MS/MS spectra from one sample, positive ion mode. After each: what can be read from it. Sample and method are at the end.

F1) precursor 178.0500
Tall: [150.0551 [C8H8NO2+ (CO lost)], 178.0500 [C9H8NO3+ precursor]]
Medium: [75.0266, 151.0584, 160.0759]
Short: [105.0336, 132.0810, 134.0965, 161.0791]
Result: Likely formula C9H7NO3 ([M+H]+, ion C9H8NO3+). Eluted at 0.6 min.

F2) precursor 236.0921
Tall: [72.0811 [C4H10N+], 107.0492 [C7H7O+], 120.0809 [C8H10N+], 146.0966 [C10H12N+ (C2H2O4 lost)], 174.0915 [C11H12NO+ (CH2O3 lost)], 220.1335]
Medium: [149.0599 [C9H9O2+ (C3H5NO2 lost)], 174.1025, 175.0947, 218.0926, 221.1369, 236.0920 [C12H14NO4+ precursor]]
Short: [95.0605, 147.0998, 172.0757, 178.0864, 183.0652, 190.0865]
Result: Likely formula C12H13NO4 ([M+H]+, ion C12H14NO4+). Likely class: Carboxylic acids and derivatives. Eluted at 0.6 min.
Possible structures for C12H13NO4 [M+H]+ (probability): 2-(2-oxopropanoylamino)-3-phenylpropanoic acid, CC(=O)C(=O)NC(Cc1ccccc1)C(=O)O 0.14 | 2-(ethenoxycarbonylamino)-3-phenylpropanoic acid, C=COC(=O)NC(Cc1ccccc1)C(=O)O 0.05 | other 0.81

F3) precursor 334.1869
Tall: [60.0813 [C3H10N+], 85.0286 [C4H5O2+], 137.0599 [C8H9O2+], 173.0923, 334.1871 [C15H28NO7+ precursor]]
Medium: [70.0655 [C4H8N+], 84.0810 [C5H10N+], 109.0650 [C7H9O+], 136.0759 [C8H10NO+], 144.1021 [C7H14NO2+], 149.0600 [C9H9O2+], 150.0634, 155.0704 [C8H11O3+], 173.0812 [C8H13O4+], 198.0870, 211.0970, 215.0920 [C10H15O5+], 257.1031 [C12H17O6+ (C3H11NO lost)]]
Result: Likely the lipid CAR 8:1;O3 (C15H27NO7, [M+H]+). Eluted at 0.6 min.

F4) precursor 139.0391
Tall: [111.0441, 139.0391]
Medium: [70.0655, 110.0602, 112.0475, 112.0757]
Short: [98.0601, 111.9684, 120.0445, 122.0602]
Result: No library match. No formula scored well. Precursor loses CO to 111.0441. Small ions: 111.0441 C6H7O2+. Eluted at 0.6 min.

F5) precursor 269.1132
Tall: [70.0655 [C4H8N+], 84.0810 [C5H10N+], 110.0714, 152.0708 [C8H10NO2+], 153.0410, 162.0552 [C9H8NO2+], 224.1286, 269.1134 [C12H17N2O5+ precursor]]
Medium: [112.0507, 116.0707 [C5H10NO2+], 122.0602 [C7H8NO+], 126.0222, 126.0552 [C6H8NO2+], 134.0603 [C8H8NO+], 156.0769, 211.1081 [C10H15N2O3+ (C2H2O2 lost)], 224.1761, 251.1030 [C12H15N2O4+ (H2O lost)]]
Result: Likely formula C12H16N2O5 ([M+H]+, ion C12H17N2O5+). Eluted at 0.5 min.

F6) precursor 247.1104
Tall: [56.0500 [C3H6N+], 70.0655 [C4H8N+], 86.0966 [C5H12N+], 104.0529 [C4H10NS+], 116.0707 [C5H10NO2+], 132.1021 [C6H14NO2+], 184.0429 [C8H10NO2S+ (C2H9NO lost)], 212.0918, 230.0484, 247.1096 [C10H19N2O3S+ precursor]]
Medium: [72.0811 [C4H10N+], 100.0758 [C5H10NO+], 114.0915 [C6H12NO+], 137.0599 [C8H9O2+], 162.0222 [C5H8NO3S+ (C5H11N lost)], 166.0865 [C9H12NO2+ (CH7NOS lost)], 184.0969 [C9H14NO3+ (CH5NS lost)], 201.1233 [C9H17N2O3+ (CH2S lost)]]
Result: Likely Methionylproline, CSCCC(N)C(=O)N1CCCC1C(=O)O or a close isomer (C10H18N2O3S, [M+H]+). Eluted at 0.6 min.
Possible structures for C10H18N2O3S [M+H]+ (probability): Methionylproline, CSCCC(N)C(=O)N1CCCC1C(=O)O 0.73 | other 0.27

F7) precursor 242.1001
Tall: [225.1599, 242.1002 [C9H17NNaO5+ precursor]]
Medium: [70.0655 [C4H8N+], 84.0810 [C5H10N+], 86.0966 [C5H12N+], 112.0370 [C3H7NNaO2+], 123.0442 [C7H7O2+], 138.0915 [C8H12NO+], 141.1024, 151.0584, 153.0523 [C6H10NaO3+ (C3H7NO2 lost)], 165.0912, 197.1649, 207.1017, 224.0899 [C9H15NNaO4+ (H2O lost)], 226.1638]
Short: [98.0967 [C6H12N+], 112.0758 [C6H10NO+]]
Result: The ion is C9H17NNaO5+. This scan alone may not settle the call. Eluted at 0.6 min.

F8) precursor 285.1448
Tall: [98.0602 [C5H8NO+], 235.1080 [C12H15N2O3+ (CH6O2 lost)]]
Medium: [70.0655 [C4H8N+], 71.0495 [C4H7O+], 99.0442 [C5H7O2+], 99.0635, 116.0708 [C5H10NO2+], 122.0272, 123.0442 [C7H7O2+], 138.0552 [C7H8NO2+], 141.1024 [C7H13N2O+], 154.0614, 165.0549 [C9H9O3+], 169.0973 [C8H13N2O2+], 176.0708 [C10H10NO2+], 180.1021 [C10H14NO2+], 218.0816 [C12H12NO3+ (CH9NO2 lost)], 222.1127 [C12H16NO3+ (CH5NO2 lost)]]
Result: Tentative composition C13H21N2O5+. Eluted at 0.5 min.

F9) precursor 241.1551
Tall: [121.0649 [C8H9O+], 127.0504 [C5H7N2O2+], 162.0551, 241.1549 [C12H21N2O3+ precursor]]
Medium: [70.0655 [C4H8N+], 84.0810 [C5H10N+], 110.0350, 110.0715, 117.0548 [C5H9O3+], 128.0456, 155.0341, 163.0583, 183.0290, 183.1130 [C9H15N2O2+ (C3H6O lost)], 189.1022 [C11H13N2O+ (CH8O2 lost)], 207.1131 [C11H15N2O2+ (CH6O lost)], 223.1442 [C12H19N2O2+ (H2O lost)], 225.1235 [C11H17N2O3+ (CH4 lost)]]
Result: Tentative composition C12H21N2O3+. Eluted at 0.5 min.

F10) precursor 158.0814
Tall: [70.0655 [C4H8N+ pyrrolinium (proline/pyrrolidine immonium)], 112.0758 [C6H10NO+ (CH2O2 lost)], 116.0708 [C5H10NO2+ (C2H2O lost)]]
Medium: [106.9921, 113.0792, 113.9639, 125.0027, 128.9509, 140.0708 [C7H10NO2+ (H2O lost)], 158.0814 [C7H12NO3+ precursor]]
Short: [55.9349, 71.0688, 90.9478, 97.0078, 100.0759, 113.0599, 131.9744, 135.9456]
Result: [M+H]+ of C7H11NO3, probably N-acetylproline, CC(=O)N1CCCC1C(=O)O. Eluted at 0.7 min.
Possible structures for C7H11NO3 [M+H]+ (probability): N-acetylproline, CC(=O)N1CCCC1C(=O)O 0.72 | other 0.28

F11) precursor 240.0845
Tall: [72.0811 [C4H10N+], 84.0809 [C5H10N+], 105.0336 [C7H5O+], 110.0714, 128.0456, 136.0760 [C8H10NO+], 156.0770, 163.0755, 194.0790 [C8H13NNaO3+ (CH2O2 lost)], 222.0741 [C9H13NNaO4+ (H2O lost)], 223.1444, 240.0853 [C9H15NNaO5+ precursor]]
Medium: [70.0655 [C4H8N+], 101.0598 [C5H9O2+], 110.0351, 152.0708 [C8H10NO2+ (CH5NaO3 lost)], 165.0548 [C9H9O3+ (H6NNaO2 lost)], 181.0497 [C9H9O4+ (H6NNaO lost)]]
Result: Likely formula C9H15NO5 ([M+Na]+, ion C9H15NNaO5+). Eluted at 0.5 min.

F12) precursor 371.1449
Tall: [70.0655 [C4H8N+], 116.0708 [C5H10NO2+], 120.0810 [C8H10N+], 164.0708 [C9H10NO2+], 166.0865 [C9H12NO2+], 192.0657 [C10H10NO3+], 227.1029 [C10H15N2O4+]]
Medium: [84.0446 [C4H6NO+], 84.0810 [C5H10N+], 86.0966 [C5H12N+], 97.0285 [C5H5O2+], 112.0507, 118.0863 [C5H12NO2+], 128.0707 [C6H10NO2+], 136.0759 [C8H10NO+], 146.0602 [C9H8NO+], 182.0814 [C9H12NO3+], 335.1238 [C16H19N2O6+ (2 H2O lost)]]
Result: Tentative composition C16H23N2O8+. Eluted at 0.5 min.

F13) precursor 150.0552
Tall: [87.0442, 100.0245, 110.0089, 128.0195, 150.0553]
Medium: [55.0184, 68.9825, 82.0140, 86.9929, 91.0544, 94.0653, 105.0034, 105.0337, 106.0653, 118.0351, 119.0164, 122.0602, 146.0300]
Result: Tentative composition C8H8NO2+. Eluted at 0.4 min.

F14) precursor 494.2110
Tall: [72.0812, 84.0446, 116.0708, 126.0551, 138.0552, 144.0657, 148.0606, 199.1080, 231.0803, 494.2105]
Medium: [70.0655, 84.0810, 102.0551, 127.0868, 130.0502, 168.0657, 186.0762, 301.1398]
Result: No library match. Tentative formulas, best first: C27H32N3O4S+ (score 0.22, explains 96%). Small ions: 168.0657 C8H10NO3+, 148.0606 C5H10NO4+, 144.0657 C6H10NO3+, 138.0552 C7H8NO2+, 130.0502 C5H8NO3+, 127.0868 C6H11N2O+, 126.0551 C6H8NO2+, 116.0708 C5H10NO2+, 102.0551 C4H8NO2+, 84.0810 C5H10N+, 84.0446 C4H6NO+, 72.0812 C4H10N+, 70.0655 C4H8N+. Possible markers: 84.0446 (glutamate or glutamine fragment), 70.0655 (proline immonium). Eluted at 0.4 min.

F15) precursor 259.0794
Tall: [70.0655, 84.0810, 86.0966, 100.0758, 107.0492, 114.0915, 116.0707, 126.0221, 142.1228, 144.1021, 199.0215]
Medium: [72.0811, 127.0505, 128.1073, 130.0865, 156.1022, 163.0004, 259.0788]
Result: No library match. No formula scored well. Small ions: 127.0505 C5H7N2O2+, 116.0707 C5H10NO2+, 107.0492 C7H7O+, 100.0758 C5H10NO+, 84.0810 C5H10N+, 72.0811 C4H10N+, 70.0655 C4H8N+. Possible markers: 84.0810 (lysine or pipecolate immonium), 70.0655 (proline immonium). Eluted at 0.5 min.

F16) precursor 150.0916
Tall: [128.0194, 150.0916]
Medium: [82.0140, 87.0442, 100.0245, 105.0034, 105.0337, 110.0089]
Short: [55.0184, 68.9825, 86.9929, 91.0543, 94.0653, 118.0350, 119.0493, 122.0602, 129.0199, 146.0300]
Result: Tentative composition C9H12NO+. Eluted at 0.4 min.

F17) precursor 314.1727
Tall: [70.0655 [C4H8N+], 149.0600 [C9H9O2+], 153.0548 [C8H9O3+]]
Medium: [84.0810 [C5H10N+], 85.0286 [C4H5O2+], 105.0336 [C7H5O+], 112.0758 [C6H10NO+], 116.0707 [C5H10NO2+], 122.0272, 135.0443 [C8H7O2+], 158.0815 [C7H12NO3+], 171.0655 [C8H11O4+], 171.1130 [C8H15N2O2+], 195.0654 [C10H11O4+], 199.1079 [C9H15N2O3+], 209.0271, 213.1234 [C10H17N2O3+]]
Short: [180.0880]
Result: Likely Thr-Pro-Pro, CC(O)C(N)C(=O)N1CCCC1C(=O)N1CCCC1C(=O)O or a close isomer (C14H23N3O5, [M+H]+). Eluted at 0.6 min.
Possible structures for C14H23N3O5 [M+H]+ (probability): Thr-Pro-Pro, CC(O)C(N)C(=O)N1CCCC1C(=O)N1CCCC1C(=O)O 0.73 | other 0.27

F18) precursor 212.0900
Tall: [84.0810 [C5H10N+], 149.0599, 166.0841 [C7H13NNaO2+ (CH2O2 lost)], 212.0909 [C8H15NNaO4+ precursor]]
Medium: [70.0655 [C4H8N+], 87.0442 [C4H7O2+], 105.0336 [C7H5O+], 112.0395 [C5H6NO2+], 121.0649 [C8H9O+ (H6NNaO3 lost)], 122.0683, 126.0551 [C6H8NO2+ (C2H7NaO2 lost)], 133.0320, 152.0707 [C8H10NO2+ (H5NaO2 lost)], 182.0927, 189.0072, 193.0973, 194.0813, 195.0765]
Result: Likely formula C8H15NO4 ([M+Na]+, ion C8H15NNaO4+). Another ion of the same compound would help confirm this. Eluted at 0.4 min.

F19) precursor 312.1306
Tall: [150.0776 [C6H8N5+], 180.0882 [C7H10N5O+]]
Medium: [70.0655 [C4H8N+], 181.0916]
Short: [72.0811, 84.0811, 103.0390, 138.0552, 165.0548, 180.0656, 187.0966, 215.1392, 250.1080]
Result: Likely N2,N2-Dimethylguanosine, CN(C)c1nc2c(ncn2C2OC(CO)C(O)C2O)c(=O)[nH]1 or a close isomer (C12H17N5O5, [M+H]+). Likely class: Purine nucleosides. Eluted at 0.7 min.
Possible structures for C12H17N5O5 [M+H]+ (probability): N2,N2-Dimethylguanosine, CN(C)c1nc2c(ncn2C2OC(CO)C(O)C2O)c(=O)[nH]1 0.36 | other 0.64

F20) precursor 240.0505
Tall: [150.0552 [C8H8NO2+ (C2H2O4 lost)], 178.0501 [C9H8NO3+ (CH2O3 lost)]]
Medium: [105.0336 [C7H5O+], 149.0601 [C9H9O2+ (CHNO4 lost)], 151.0585, 163.0755]
Short: [59.0497, 70.0656, 72.0811, 81.0337, 95.0493, 101.0598, 108.0446, 162.0553 [C9H8NO2+ (CH2O4 lost)], 179.0534, 180.0295 [C8H6NO4+ (C2H4O2 lost)], 222.1402]
Result: Likely formula C10H9NO6 ([M+H]+, ion C10H10NO6+). Eluted at 0.6 min.

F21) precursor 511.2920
Tall: [84.0810 [C5H10N+], 98.0966 [C6H12N+], 100.0758 [C5H10NO+], 112.1122 [C7H14N+], 155.1181 [C8H15N2O+], 214.1917 [C11H24N3O+], 251.0705 [C16H11O3+], 265.0863 [C17H13O3+], 493.2814 [C28H37N4O4+ (H2O lost)]]
Medium: [70.0655 [C4H8N+], 110.0966 [C7H12N+], 119.0493 [C8H7O+], 129.1387 [C7H17N2+], 169.1339 [C9H17N2O+], 225.0988 [C9H13N4O3+], 229.2024 [C11H25N4O+], 494.2833, 511.2904 [C28H39N4O5+ precursor]]
Result: Likely formula C28H38N4O5 ([M+H]+, ion C28H39N4O5+). Eluted at 0.5 min.

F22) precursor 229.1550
Tall: [84.0810 [C5H10N+], 229.1547 [C11H21N2O3+ precursor]]
Medium: [70.0655 [C4H8N+], 72.0811 [C4H10N+], 86.0602 [C4H8NO+], 98.0601 [C5H8NO+], 100.0758 [C5H10NO+], 126.0915 [C7H12NO+], 142.0865 [C7H12NO2+ (C4H9NO lost)], 212.0919]
Short: [60.0813 [C3H10N+], 86.0966 [C5H12N+], 114.0915 [C6H12NO+], 166.0865 [C9H12NO2+ (C2H9NO lost)], 182.0810, 184.0970 [C9H14NO3+ (C2H7N lost)], 194.0814, 210.1490]
Result: Likely formula C11H20N2O3 ([M+H]+, ion C11H21N2O3+). Eluted at 0.5 min.

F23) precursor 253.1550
Tall: [72.0811 [C4H10N+], 123.0442 [C7H7O2+], 141.0184, 159.0290, 165.0548 [C9H9O3+ (C4H12N2 lost)], 236.1284 [C13H18NO3+ (NH3 lost)], 253.1549 [C13H21N2O3+ precursor]]
Medium: [60.0813 [C3H10N+], 84.0810 [C5H10N+], 85.0286 [C4H5O2+], 149.0600 [C9H9O2+], 153.0548 [C8H9O3+], 177.0396, 195.0654, 195.1129 [C10H15N2O2+ (C3H6O lost)], 237.1325, 238.1189]
Short: [201.0760]
Result: Tentatively N-(4-aminobutyl)-3-(3,4-dihydroxyphenyl)propanimidic acid, NCCCCNC(=O)CCc1ccc(O)c(O)c1 (C13H20N2O3, [M+H]+). Likely class: Phenols. Eluted at 0.5 min.
Possible structures for C13H20N2O3 [M+H]+ (probability): N-(4-aminobutyl)-3-(3,4-dihydroxyphenyl)propanimidic acid, NCCCCNC(=O)CCc1ccc(O)c(O)c1 0.70 | other 0.30

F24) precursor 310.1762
Tall: [70.0655 [C4H8N+], 213.1236 [C10H17N2O3+ (C5H7NO lost)], 310.1765 [C15H24N3O4+ precursor]]
Medium: [84.0810 [C5H10N+], 98.0602 [C5H8NO+], 116.0708 [C5H10NO2+], 122.0715 [C6H8N3+], 126.0552 [C6H8NO2+], 167.0706 [C9H11O3+], 167.1182 [C9H15N2O+], 181.0861 [C10H13O3+], 195.1130 [C10H15N2O2+], 211.0969 [C11H15O4+ (C4H9N3 lost)], 214.1273, 294.1336]
Short: [86.0966, 120.0811 [C8H10N+], 181.0642 [C13H9O+]]
Result: Likely Pro-Pro-Pro, O=C(O)C1CCCN1C(=O)C1CCCN1C(=O)C1CCCN1 or a close isomer (C15H23N3O4, [M+H]+). Likely class: Polypeptides. Eluted at 0.4 min.
Possible structures for C15H23N3O4 [M+H]+ (probability): Pro-Pro-Pro, O=C(O)C1CCCN1C(=O)C1CCCN1C(=O)C1CCCN1 0.76 | other 0.24

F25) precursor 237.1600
Tall: [72.0811 [C4H10N+], 107.0492 [C7H7O+], 220.1335 [C13H18NO2+ (NH3 lost)], 237.1600 [C13H21N2O2+ precursor]]
Medium: [149.0599 [C9H9O2+ (C4H12N2 lost)], 221.1369]
Short: [73.0845, 105.0337, 108.0526, 120.0809, 146.0967, 174.0551, 178.0864, 202.0500]
Result: Tentatively N-(4-aminobutyl)-3-(4-hydroxyphenyl)propanimidic acid, NCCCCNC(=O)CCc1ccc(O)cc1 (C13H20N2O2, [M+H]+). Eluted at 0.7 min.
Possible structures for C13H20N2O2 [M+H]+ (probability): N-(4-aminobutyl)-3-(4-hydroxyphenyl)propanimidic acid, NCCCCNC(=O)CCc1ccc(O)cc1 0.53 | N-(4-aminobutyl)-3-(2-hydroxyphenyl)propanamide, NCCCCNC(=O)CCc1ccccc1O 0.09 | other 0.38

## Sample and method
Species: Mus musculus
Mass spectrometer: Q Exactive
Study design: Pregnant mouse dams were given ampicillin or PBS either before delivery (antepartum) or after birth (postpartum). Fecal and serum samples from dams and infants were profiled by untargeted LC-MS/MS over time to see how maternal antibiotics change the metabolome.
Material: feces
Method: C18 positive mode DDA Q Exactive
Data set: Maternal Infant Mouse Antibiotics
Accession: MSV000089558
